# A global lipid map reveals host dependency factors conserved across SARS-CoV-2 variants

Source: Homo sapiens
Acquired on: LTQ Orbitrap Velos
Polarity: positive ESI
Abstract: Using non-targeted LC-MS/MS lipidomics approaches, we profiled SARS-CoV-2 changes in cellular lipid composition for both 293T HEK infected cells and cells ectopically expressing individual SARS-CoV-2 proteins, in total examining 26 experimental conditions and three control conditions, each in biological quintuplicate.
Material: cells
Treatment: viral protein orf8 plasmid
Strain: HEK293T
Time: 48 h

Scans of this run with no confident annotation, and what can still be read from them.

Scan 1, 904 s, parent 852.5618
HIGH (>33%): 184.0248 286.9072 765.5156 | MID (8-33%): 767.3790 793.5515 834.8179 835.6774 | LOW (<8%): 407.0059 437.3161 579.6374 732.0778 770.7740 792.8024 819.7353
Ion formula probably C48H79NNaO10+. This ion alone may not settle the call.

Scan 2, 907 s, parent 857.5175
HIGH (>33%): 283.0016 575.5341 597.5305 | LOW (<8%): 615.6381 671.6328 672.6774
Likely formula C43H79O13P ([M+Na]+, ion C43H79NaO13P+). A better scan would help confirm this. (p = 0.79)

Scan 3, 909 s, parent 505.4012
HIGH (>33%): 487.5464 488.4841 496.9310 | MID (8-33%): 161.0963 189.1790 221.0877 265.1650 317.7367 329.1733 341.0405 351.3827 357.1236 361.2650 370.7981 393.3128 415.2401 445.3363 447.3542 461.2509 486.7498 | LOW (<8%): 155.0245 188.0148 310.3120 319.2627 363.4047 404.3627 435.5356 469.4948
Ion formula probably C30H53N2O4+. A better scan would help confirm this. Some main peaks are unassigned, so the spectrum may be mixed.

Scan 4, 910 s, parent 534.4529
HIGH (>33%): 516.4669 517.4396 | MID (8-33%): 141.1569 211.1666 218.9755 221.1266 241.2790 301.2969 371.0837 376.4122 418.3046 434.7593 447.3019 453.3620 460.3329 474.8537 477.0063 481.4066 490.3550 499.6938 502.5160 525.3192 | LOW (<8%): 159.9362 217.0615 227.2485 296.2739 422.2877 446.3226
Ion formula probably C33H60NO4+. Some main peaks are unassigned, so the spectrum may be mixed.

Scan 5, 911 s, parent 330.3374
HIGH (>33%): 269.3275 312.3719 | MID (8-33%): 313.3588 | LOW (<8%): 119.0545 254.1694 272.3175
Ion formula probably C20H44NO2+. Some main peaks are unassigned, so the spectrum may be mixed.

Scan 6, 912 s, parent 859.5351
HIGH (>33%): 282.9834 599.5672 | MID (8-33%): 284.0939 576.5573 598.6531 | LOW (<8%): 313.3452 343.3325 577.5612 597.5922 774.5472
Ion formula probably C50H76NaO10+. A better scan would help confirm this. Some main peaks are unassigned, so the spectrum may be mixed.

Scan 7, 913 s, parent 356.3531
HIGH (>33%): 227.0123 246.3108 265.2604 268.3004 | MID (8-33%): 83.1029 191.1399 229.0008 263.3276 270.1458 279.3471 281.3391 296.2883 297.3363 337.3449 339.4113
Ion formula C22H46NO2+; adduct and structure open. Some main peaks are unassigned, so the spectrum may be mixed.

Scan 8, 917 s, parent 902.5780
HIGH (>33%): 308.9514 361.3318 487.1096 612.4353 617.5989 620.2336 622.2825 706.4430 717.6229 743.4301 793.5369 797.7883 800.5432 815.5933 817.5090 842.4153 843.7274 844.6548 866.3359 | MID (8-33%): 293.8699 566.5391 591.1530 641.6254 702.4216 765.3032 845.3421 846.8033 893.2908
Ion formula probably C47H85NO13P+. A better scan would help confirm this.

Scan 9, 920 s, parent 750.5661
HIGH (>33%): 184.0003 [C3H7NO6P+] 478.3583 496.3531 | LOW (<8%): 691.4543 732.5882
Ion formula probably C40H81NO9P+. A better scan would help confirm this. (p = 0.83)

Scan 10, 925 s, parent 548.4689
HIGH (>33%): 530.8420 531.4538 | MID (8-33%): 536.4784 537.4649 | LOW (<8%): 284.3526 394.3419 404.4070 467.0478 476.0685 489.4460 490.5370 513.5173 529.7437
Ion formula probably C34H62NO4+. A better scan would help confirm this. Some main peaks are unassigned, so the spectrum may be mixed.

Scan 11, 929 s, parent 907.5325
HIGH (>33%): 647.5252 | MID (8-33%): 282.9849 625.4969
Likely formula C47H81O13P ([M+Na]+, ion C47H81NaO13P+). A better scan would help confirm this. (p = 0.91)

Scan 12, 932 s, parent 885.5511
HIGH (>33%): 625.5137 | MID (8-33%): 283.0239 624.5555 741.5419 [C42H78O8P+] 800.4548 854.5303 [C46H79O12P+•] | LOW (<8%): 284.9462 339.3864 731.7138 793.6634 827.4293 867.5905
Probably PI 38:5, C47H81O13P, as [M+H]+. (p = 0.75)

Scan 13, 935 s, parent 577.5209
HIGH (>33%): 239.1874 265.2159 [C17H29O2+] | MID (8-33%): 123.1204 135.0704 149.1683 237.2212 [C16H29O+] 247.2278 [C14H31O3+] 267.3142 293.2732 321.3369 341.3512 503.5105 560.3848 | LOW (<8%): 121.0870 [C5H13O3+] 133.0886 137.1461 151.1723 153.0727 163.1102 165.1378 179.2100 219.2120 [C16H27+] 221.2658 238.2419 339.3670 340.3084 495.0347 559.5964
Ion formula probably C37H69O4+. (p = 0.80)

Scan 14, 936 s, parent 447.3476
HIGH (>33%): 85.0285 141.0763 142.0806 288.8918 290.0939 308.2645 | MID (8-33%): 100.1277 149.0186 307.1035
Ion formula C28H47O4+; adduct and structure open. A better scan would help confirm this. Some main peaks are unassigned, so the spectrum may be mixed.

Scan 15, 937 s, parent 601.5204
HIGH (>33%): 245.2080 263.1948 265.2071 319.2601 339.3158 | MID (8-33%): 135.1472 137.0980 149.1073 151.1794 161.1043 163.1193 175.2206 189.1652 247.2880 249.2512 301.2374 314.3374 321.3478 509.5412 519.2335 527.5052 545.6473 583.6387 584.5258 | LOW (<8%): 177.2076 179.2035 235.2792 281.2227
Ion formula probably C39H69O4+. A better scan would help confirm this. Some main peaks are unassigned, so the spectrum may be mixed.

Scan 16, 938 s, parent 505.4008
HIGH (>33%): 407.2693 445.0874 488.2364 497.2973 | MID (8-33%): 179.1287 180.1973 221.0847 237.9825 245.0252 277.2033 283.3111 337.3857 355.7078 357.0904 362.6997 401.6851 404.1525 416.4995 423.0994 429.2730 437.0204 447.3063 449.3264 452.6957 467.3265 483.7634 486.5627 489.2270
Ion formula probably C30H53N2O4+. A better scan would help confirm this. Some main peaks are unassigned, so the spectrum may be mixed.

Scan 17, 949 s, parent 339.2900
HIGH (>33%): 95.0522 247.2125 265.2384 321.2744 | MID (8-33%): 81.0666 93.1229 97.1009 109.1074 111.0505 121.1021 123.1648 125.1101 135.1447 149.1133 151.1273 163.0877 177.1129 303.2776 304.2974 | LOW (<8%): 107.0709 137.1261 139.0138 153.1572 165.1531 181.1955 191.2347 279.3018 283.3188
Ion formula probably C21H39O3+. Some main peaks are unassigned, so the spectrum may be mixed.

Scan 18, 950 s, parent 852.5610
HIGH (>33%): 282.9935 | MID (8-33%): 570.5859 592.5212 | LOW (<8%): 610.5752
Ion formula probably C43H83NO13P+. A better scan would help confirm this.

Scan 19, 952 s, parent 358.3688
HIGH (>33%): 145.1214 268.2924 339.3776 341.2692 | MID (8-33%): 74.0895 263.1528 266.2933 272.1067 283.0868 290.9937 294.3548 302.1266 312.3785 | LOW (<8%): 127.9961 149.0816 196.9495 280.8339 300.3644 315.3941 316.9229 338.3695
Ion formula probably C22H48NO2+.
